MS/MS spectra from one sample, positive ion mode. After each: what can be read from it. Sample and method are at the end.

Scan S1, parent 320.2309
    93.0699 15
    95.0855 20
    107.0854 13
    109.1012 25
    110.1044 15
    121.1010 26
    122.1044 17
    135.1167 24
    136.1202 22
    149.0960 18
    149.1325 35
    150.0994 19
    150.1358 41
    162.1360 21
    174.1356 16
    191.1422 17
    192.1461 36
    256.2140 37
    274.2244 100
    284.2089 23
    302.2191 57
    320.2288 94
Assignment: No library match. Formula: undetermined. Neutral losses: H2O to 302.2191, 2 H2O to 284.2089, CH2O2 to 274.2244, CH2O2 + H2O to 256.2140. By mass alone: 149.1325 C11H17+, 135.1167 C10H15+, 109.1012 C8H13+, 107.0854 C8H11+, 95.0855 C7H11+, 93.0699 C7H9+. RT 6.0 min.

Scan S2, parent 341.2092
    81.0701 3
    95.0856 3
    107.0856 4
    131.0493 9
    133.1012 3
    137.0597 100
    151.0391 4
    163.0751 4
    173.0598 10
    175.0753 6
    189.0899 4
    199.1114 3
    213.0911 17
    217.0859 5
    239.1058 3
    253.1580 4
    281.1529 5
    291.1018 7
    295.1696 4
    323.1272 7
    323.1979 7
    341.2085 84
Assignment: Tentative composition C20H30NaO3+. This scan alone may not settle the call. RT 6.1 min.
Fragment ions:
  341.2085: precursor
  323.1979: C20H28NaO2+ loss of H2O
  175.0753: C11H11O2+ loss of C9H19NaO
  173.0598: C11H9O2+ loss of C9H21NaO
  163.0751: C10H11O2+ loss of C10H19NaO
  151.0391: C8H7O3+ loss of C12H23Na
  137.0597: C8H9O2+
  131.0493: C9H7O+
  107.0856: C8H11+

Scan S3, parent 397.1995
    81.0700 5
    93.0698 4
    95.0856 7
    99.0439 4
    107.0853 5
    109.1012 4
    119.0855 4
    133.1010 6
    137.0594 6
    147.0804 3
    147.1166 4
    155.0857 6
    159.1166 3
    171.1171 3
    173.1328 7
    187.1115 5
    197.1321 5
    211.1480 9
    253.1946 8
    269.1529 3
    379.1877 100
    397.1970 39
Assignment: Tentative composition C24H29O5+. This scan alone may not settle the call. RT 6.1 min.

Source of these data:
Source given for the study: environmental samples
MS platform: Q Exactive
Run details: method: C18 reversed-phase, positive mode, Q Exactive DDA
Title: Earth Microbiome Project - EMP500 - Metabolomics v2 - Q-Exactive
